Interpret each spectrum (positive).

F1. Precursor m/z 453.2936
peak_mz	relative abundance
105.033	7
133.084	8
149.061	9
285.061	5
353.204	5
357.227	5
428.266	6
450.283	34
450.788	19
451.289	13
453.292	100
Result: Ion formula probably C27H42NaO4+. Another ion of the same compound would help confirm this. Eluted at 7.2 min.

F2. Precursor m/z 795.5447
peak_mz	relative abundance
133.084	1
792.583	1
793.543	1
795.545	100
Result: Ion formula C39H80NaO14+; adduct and structure open. Another ion of the same compound would help confirm this. Eluted at 7.3 min.

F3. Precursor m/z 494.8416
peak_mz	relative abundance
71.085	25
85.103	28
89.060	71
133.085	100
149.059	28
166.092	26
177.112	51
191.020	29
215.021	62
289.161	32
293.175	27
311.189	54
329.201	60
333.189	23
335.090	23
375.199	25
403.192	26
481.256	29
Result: Small ions: 89.060 C4H9O2+, 85.103 C6H13+, 71.085 C5H11+. Commonly read as 89.060 (polyethylene glycol unit), though other structures fit. Eluted at 7.3 min.

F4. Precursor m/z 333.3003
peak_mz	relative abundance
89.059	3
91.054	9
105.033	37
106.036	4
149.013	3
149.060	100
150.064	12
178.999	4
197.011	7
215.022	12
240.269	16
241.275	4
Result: Ion formula C19H41O4+; adduct and structure open. A better scan would help confirm this. Eluted at 7.4 min.

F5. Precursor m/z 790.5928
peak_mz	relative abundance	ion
85.101	9	C6H13+
87.045	8	C4H7O2+
89.060	49	C4H9O2+
99.117	7	C7H15+
113.132	8	C8H17+
117.092	11	C6H13O2+
127.147	10	C9H19+
131.071	9	C6H11O3+
133.086	100	C6H13O3+
134.089	8
141.162	8
161.116	5	C8H17O3+
175.096	5	C8H15O4+
177.112	75	C8H17O4+
183.210	38	C13H27+
184.073	29
221.135	16
227.237	13	C15H31O+
265.165	12	C12H25O6+
271.264	20	C17H35O2+
283.175	6	C12H27O7+
315.294	9
337.099	6
445.241	6
591.361	6	C26H55O14+
773.562	31	C39H81O14+ loss of NH3
774.569	20
775.568	5
790.590	82	C39H84NO14+ precursor
Result: Likely formula C39H80O14 ([M+NH4]+, ion C39H84NO14+). Confidence 0.90. Eluted at 7.4 min.
Possible structures for C39H80O14 [M+NH4]+ (probability): 37% CCCCCCCCCCCCCOCCOCCOCCOCCOCCOCCOCCOCCOCCOCCOCCOCCOCCO | 6% CC(C)CCCCCCCCCCOCCOCCOCCOCCOCCOCCOCCOCCOCCOCCOCCOCCOCCO | 57% none of these

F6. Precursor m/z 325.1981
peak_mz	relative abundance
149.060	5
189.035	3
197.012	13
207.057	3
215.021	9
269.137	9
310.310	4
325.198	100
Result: Ion formula C16H30NaO5+; adduct and structure open. Another ion of the same compound would help confirm this. Eluted at 7.4 min.

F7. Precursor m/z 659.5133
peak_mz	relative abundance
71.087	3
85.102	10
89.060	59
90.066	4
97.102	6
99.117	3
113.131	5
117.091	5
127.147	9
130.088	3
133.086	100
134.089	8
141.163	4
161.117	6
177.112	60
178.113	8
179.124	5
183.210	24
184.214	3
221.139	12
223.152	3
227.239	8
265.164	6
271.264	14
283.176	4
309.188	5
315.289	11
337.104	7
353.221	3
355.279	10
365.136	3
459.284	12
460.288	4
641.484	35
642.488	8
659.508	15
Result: Small ions: 127.147 C9H19+, 97.102 C7H13+, 89.060 C4H9O2+, 85.102 C6H13+. Commonly read as 89.060 (polyethylene glycol unit), though other structures fit. Eluted at 7.4 min.

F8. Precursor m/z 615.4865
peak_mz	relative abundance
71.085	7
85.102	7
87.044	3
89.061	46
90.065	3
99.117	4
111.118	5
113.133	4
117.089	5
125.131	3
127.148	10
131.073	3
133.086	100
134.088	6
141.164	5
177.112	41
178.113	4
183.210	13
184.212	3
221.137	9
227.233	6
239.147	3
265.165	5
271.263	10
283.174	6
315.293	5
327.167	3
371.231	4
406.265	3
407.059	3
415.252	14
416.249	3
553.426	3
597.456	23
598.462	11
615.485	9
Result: Losses from the precursor: NH3 to 598.462. Small ions: 141.164 C10H21+, 127.148 C9H19+, 89.061 C4H9O2+, 85.102 C6H13+, 71.085 C5H11+. Commonly read as 89.061 (polyethylene glycol unit), though other structures fit. Eluted at 7.5 min.

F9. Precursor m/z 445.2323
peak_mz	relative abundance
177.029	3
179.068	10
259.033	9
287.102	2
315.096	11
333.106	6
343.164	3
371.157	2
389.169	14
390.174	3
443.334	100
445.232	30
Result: Ion formula probably C20H39NaO7P+. Some main peaks are unassigned, so the spectrum may be mixed. Eluted at 7.5 min.

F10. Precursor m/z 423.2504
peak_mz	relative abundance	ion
134.984	11	C3H4O4P+
152.994	45	C3H6O5P+
162.979	31	C4H4O5P+
180.989	100	C4H6O6P+
181.993	6
198.999	18	C4H8O7P+
237.053	5	C8H14O6P+
Result: Tentatively dibutyl 2-dibutoxyphosphorylbutanedioate, CCCCOC(=O)CC(C(=O)OCCCC)P(=O)(OCCCC)OCCCC (C20H39O7P, [M+H]+). A better scan would help confirm this. Confidence 0.57. Eluted at 7.5 min.
Possible structures for C20H39O7P [M+H]+ (probability): 57% dibutyl 2-dibutoxyphosphorylbutanedioate, CCCCOC(=O)CC(C(=O)OCCCC)P(=O)(OCCCC)OCCCC | 43% none of these

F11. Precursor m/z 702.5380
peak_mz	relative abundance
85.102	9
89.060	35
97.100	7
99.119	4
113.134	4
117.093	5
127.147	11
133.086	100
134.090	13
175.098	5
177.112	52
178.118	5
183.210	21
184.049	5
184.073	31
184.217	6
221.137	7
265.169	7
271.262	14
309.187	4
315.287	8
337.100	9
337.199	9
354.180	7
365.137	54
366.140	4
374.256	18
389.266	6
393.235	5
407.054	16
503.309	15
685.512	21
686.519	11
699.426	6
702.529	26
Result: Losses from the precursor: NH3 to 685.512. Small ions: 127.147 C9H19+, 97.100 C7H13+, 89.060 C4H9O2+, 85.102 C6H13+. Commonly read as 89.060 (polyethylene glycol unit), though other structures fit. Eluted at 7.5 min.

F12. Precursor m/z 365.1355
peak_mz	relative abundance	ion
105.035	12	C7H5O+
197.013	4
215.023	5
243.097	6	C13H16NaO3+
285.066	3
365.137	100	C20H22NaO5+ precursor
Result: Tentatively Di(propylene glycol) dibenzoate, CC(COCC(C)OC(=O)c1ccccc1)OC(=O)c1ccccc1 or a related isomer (C20H22O5, [M+Na]+). Confidence 0.60. Eluted at 7.6 min.
Possible structures for C20H22O5 [M+Na]+ (probability): 15% Di(propylene glycol) dibenzoate, CC(COCC(C)OC(=O)c1ccccc1)OC(=O)c1ccccc1 | 9% [2-(benzoyloxymethyl)-2-(hydroxymethyl)butyl] benzoate, CCC(CO)(COC(=O)c1ccccc1)COC(=O)c1ccccc1 | 6% 3-(3-benzoyloxypropoxy)propyl benzoate, O=C(OCCCOCCCOC(=O)c1ccccc1)c1ccccc1 | 6% 1-(1-benzoyloxypropoxy)propyl benzoate, CCC(OC(=O)c1ccccc1)OC(CC)OC(=O)c1ccccc1 | 4% 2-(2-benzoyloxypropoxy)propyl benzoate, CC(COC(=O)c1ccccc1)OCC(C)OC(=O)c1ccccc1 | 60% none of these

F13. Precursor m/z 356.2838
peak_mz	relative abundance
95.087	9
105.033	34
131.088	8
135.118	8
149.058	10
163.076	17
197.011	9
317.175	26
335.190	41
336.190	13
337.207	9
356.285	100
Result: Ion formula probably C20H38NO4+. A better scan would help confirm this. Eluted at 7.7 min.

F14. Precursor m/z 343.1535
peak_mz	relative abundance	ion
95.049	3
105.034	100	C7H5O+
106.038	10
163.076	90	C10H11O2+
164.080	9
197.012	10
198.013	3
207.070	6
209.072	5
215.023	10
267.055	7
285.061	6
Result: Tentatively Di(propylene glycol) dibenzoate, CC(COCC(C)OC(=O)c1ccccc1)OC(=O)c1ccccc1 (C20H22O5, [M+H]+). Class: Benzene and substituted derivatives. A better scan would help confirm this. Confidence 0.57. Eluted at 7.8 min.
Possible structures for C20H22O5 [M+H]+ (probability): 57% Di(propylene glycol) dibenzoate, CC(COCC(C)OC(=O)c1ccccc1)OC(=O)c1ccccc1 | 13% 2-(2-benzoyloxypropoxy)propyl benzoate, CC(COC(=O)c1ccccc1)OCC(C)OC(=O)c1ccccc1 | 10% 3-(3-benzoyloxypropoxy)propyl benzoate, O=C(OCCCOCCCOC(=O)c1ccccc1)c1ccccc1 | 5% 2-(1-benzoyloxypropan-2-yloxy)propyl benzoate, CC(COC(=O)c1ccccc1)OC(C)COC(=O)c1ccccc1 | 15% none of these

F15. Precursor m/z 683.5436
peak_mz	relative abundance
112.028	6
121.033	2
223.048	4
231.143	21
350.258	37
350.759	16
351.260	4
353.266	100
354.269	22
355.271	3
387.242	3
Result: Ion formula probably C38H76NaO8+. A better scan would help confirm this. Confidence 0.85. Eluted at 7.8 min.

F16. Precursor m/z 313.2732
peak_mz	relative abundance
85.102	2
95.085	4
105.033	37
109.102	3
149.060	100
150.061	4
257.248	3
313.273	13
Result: Ion formula C19H37O3+; adduct and structure open. A better scan would help confirm this. Eluted at 7.8 min.

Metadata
Species: Homo sapiens
MS platform: maXis
Preparation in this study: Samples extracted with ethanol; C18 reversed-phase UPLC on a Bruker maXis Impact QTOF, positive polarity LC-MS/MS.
Material: feces
Clinical group: healthy late preterm infant
Method: C18 RP-UPLC maXis Impact positive mode
